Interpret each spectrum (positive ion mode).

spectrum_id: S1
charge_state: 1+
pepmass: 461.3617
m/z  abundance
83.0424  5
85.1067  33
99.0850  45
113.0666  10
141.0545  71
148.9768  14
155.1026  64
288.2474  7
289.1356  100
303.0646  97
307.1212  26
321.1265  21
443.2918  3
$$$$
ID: Tentative composition C29H49O4+. This scan alone may not settle the call. Much of the strong signal is not assigned to this ion. It comes off at 16.9 min.

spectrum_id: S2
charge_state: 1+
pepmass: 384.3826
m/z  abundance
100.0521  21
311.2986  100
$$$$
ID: Ion formula C24H50NO2+; adduct and structure open. It comes off at 16.8 min.

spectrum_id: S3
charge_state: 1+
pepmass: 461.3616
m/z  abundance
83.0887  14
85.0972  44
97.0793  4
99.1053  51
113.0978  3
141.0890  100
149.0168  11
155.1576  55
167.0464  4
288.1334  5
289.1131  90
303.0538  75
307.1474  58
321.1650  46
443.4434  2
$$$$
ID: Ion formula C29H49O4+; adduct and structure open. This scan alone may not settle the call. Much of the strong signal is not assigned to this ion. It comes off at 16.1 min.

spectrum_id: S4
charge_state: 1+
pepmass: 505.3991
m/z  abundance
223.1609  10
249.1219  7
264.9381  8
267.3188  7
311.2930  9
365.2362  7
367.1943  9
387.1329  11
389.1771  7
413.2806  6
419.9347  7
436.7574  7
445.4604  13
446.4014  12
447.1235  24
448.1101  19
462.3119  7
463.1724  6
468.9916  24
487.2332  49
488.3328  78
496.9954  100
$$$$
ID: Tentative composition C30H53N2O4+. This scan alone may not settle the call. Much of the strong signal is not assigned to this ion. It comes off at 17.3 min.

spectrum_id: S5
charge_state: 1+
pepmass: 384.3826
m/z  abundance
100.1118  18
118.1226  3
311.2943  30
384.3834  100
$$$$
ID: Tentatively Diethylaminoethyl stearate, CCCCCCCCCCCCCCCCCC(=O)OCCN(CC)CC or a related isomer (C24H49NO2, [M+H]+). Class: Fatty Acyls. It comes off at 16.7 min.
Candidates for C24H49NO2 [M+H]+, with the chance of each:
- Diethylaminoethyl stearate, CCCCCCCCCCCCCCCCCC(=O)OCCN(CC)CC: 0.53
- something else: 0.47
Peak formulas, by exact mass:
- 384.3834 = precursor
- 311.2943 = C20H39O2+ (loss of C4H11N)
- 118.1226 = C6H16NO+
- 100.1118 = C6H14N+

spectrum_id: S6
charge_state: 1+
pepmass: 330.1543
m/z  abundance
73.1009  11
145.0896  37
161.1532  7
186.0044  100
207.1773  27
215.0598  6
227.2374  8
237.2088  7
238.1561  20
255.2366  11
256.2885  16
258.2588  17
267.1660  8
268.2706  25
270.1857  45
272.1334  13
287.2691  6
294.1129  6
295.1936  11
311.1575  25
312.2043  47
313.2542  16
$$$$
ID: Small ions: 161.1532 C9H21O2+, 73.1009 C5H13+. Formula: undetermined. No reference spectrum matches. It comes off at 16.0 min.

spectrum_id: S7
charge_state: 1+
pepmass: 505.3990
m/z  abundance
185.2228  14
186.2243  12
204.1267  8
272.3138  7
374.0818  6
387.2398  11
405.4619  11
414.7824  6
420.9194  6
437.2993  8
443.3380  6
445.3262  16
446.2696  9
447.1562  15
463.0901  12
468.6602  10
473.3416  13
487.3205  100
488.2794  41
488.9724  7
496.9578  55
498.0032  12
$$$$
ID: Tentative composition C30H53N2O4+. This scan alone may not settle the call. Much of the strong signal is not assigned to this ion. It comes off at 16.4 min.

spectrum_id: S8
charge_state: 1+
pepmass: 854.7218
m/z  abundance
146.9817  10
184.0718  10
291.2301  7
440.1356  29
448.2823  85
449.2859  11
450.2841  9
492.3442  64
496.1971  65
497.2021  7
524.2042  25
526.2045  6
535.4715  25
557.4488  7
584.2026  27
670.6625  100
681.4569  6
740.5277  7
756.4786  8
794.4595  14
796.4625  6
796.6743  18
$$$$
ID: Tentative composition C54H96NO6+. It comes off at 17.5 min.
Peak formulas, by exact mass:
- 670.6625 = C46H86O2+•
- 535.4715 = C34H63O4+
- 492.3442 = C29H48O6+•
- 448.2823 = C26H40O6+•

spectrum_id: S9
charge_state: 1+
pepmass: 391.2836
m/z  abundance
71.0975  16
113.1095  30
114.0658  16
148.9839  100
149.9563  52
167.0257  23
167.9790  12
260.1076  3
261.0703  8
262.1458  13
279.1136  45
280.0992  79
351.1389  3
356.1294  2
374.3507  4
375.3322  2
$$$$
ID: Tentative composition C24H39O4+. This scan alone may not settle the call. Much of the strong signal is not assigned to this ion. It comes off at 16.0 min.

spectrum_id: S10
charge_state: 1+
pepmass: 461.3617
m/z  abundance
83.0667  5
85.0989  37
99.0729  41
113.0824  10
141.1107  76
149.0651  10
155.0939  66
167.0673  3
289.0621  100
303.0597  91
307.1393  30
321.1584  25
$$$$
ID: Tentative composition C29H49O4+. This scan alone may not settle the call. Much of the strong signal is not assigned to this ion. It comes off at 16.7 min.

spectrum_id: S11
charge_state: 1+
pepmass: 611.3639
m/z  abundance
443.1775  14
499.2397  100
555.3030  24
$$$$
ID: Tentative composition C40H52O3P+. Class: Benzene and substituted derivatives. It comes off at 16.4 min.
Candidates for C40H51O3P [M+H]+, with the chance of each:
- CC(C)(C)c1ccc(OP(Oc2ccc(-c3ccccc3)cc2)Oc2ccc(C(C)(C)C)cc2C(C)(C)C)c(C(C)(C)C)c1 (in silico): 0.10
- something else: 0.90
Peak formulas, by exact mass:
- 555.3030 = C36H44O3P+ (loss of C4H8)
- 499.2397 = C32H36O3P+
- 443.1775 = C28H28O3P+

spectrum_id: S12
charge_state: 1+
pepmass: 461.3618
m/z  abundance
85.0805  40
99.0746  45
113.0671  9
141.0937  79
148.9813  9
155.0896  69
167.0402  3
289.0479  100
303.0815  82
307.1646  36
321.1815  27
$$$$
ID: Tentative composition C29H49O4+. This scan alone may not settle the call. Much of the strong signal is not assigned to this ion. It comes off at 16.6 min.

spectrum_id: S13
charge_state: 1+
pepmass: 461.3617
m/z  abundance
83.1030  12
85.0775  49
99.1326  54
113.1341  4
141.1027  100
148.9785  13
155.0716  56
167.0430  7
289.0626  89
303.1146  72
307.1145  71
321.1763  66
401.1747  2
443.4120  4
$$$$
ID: Ion formula C29H49O4+; adduct and structure open. This scan alone may not settle the call. Much of the strong signal is not assigned to this ion. It comes off at 16.0 min.

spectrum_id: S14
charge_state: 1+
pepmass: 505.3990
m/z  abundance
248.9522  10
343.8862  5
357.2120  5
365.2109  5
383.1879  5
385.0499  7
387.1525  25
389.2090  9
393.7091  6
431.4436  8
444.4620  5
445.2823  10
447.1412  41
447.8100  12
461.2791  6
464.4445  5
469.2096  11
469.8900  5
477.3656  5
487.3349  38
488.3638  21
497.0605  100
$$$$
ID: Tentative composition C30H53N2O4+. This scan alone may not settle the call. Much of the strong signal is not assigned to this ion. It comes off at 16.9 min.

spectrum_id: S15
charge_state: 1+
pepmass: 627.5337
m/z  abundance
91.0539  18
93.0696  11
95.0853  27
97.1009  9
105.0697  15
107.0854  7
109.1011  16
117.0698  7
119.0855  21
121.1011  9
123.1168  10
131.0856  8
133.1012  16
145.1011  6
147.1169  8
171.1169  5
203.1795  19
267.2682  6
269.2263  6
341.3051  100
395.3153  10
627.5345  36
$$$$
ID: Tentative composition C41H71O4+. It comes off at 17.4 min.
Peak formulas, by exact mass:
- 627.5345 = precursor
- 395.3153 = C24H43O4+
- 341.3051 = C21H41O3+
- 269.2263 = C20H29+
- 267.2682 = C18H35O+
- 203.1795 = C15H23+
- 171.1169 = C13H15+
- 147.1169 = C11H15+
- 145.1011 = C11H13+
- 133.1012 = C10H13+
- 131.0856 = C10H11+
- 123.1168 = C9H15+
- 121.1011 = C9H13+
- 119.0855 = C9H11+
- 117.0698 = C9H9+
- 109.1011 = C8H13+
- 107.0854 = C8H11+
- 105.0697 = C8H9+
- 97.1009 = C7H13+
- 95.0853 = C7H11+
- 93.0696 = C7H9+
- 91.0539 = C7H7+

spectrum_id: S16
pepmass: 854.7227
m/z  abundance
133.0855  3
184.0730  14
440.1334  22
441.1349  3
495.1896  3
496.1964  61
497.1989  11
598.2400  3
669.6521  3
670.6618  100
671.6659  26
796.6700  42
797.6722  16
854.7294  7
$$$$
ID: Tentative composition C54H96NO6+. This scan alone may not settle the call. It comes off at 17.3 min.

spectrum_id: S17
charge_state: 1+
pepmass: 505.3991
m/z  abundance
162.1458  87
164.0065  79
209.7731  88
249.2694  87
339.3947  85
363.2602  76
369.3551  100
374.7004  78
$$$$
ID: Tentative composition C30H53N2O4+. This scan alone may not settle the call. It comes off at 17.6 min.

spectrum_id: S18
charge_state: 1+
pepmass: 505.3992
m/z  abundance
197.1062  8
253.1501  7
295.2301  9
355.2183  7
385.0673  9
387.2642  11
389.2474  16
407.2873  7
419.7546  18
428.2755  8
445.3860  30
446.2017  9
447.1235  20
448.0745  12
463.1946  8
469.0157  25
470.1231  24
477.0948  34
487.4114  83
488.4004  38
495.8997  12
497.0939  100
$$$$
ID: Tentative composition C30H53N2O4+. This scan alone may not settle the call. Much of the strong signal is not assigned to this ion. It comes off at 16.6 min.

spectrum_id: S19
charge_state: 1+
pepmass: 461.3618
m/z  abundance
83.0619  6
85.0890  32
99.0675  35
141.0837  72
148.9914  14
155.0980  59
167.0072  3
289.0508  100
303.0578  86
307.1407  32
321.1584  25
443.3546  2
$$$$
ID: Tentative composition C29H49O4+. This scan alone may not settle the call. Much of the strong signal is not assigned to this ion. It comes off at 17.3 min.

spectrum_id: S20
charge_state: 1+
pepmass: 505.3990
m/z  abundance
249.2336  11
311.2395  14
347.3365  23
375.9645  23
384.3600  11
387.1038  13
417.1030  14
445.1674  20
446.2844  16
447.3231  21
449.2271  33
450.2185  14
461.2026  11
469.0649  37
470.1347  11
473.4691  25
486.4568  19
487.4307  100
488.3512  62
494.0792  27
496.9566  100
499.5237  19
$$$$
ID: Tentative composition C30H53N2O4+. This scan alone may not settle the call. Much of the strong signal is not assigned to this ion. It comes off at 16.7 min.

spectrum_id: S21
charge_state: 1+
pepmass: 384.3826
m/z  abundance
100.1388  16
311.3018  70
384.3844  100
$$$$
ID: Ion formula C24H50NO2+; adduct and structure open. It comes off at 16.7 min.

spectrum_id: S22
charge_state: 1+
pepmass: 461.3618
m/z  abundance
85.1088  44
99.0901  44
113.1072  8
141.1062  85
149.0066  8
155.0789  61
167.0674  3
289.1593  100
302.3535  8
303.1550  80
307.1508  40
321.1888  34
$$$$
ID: Tentative composition C29H49O4+. This scan alone may not settle the call. Much of the strong signal is not assigned to this ion. It comes off at 16.4 min.

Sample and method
Instrument: LTQ Velos ETD
Run type: pooled QC
Method: lipidomics LC-MS/MS positive mode
Project: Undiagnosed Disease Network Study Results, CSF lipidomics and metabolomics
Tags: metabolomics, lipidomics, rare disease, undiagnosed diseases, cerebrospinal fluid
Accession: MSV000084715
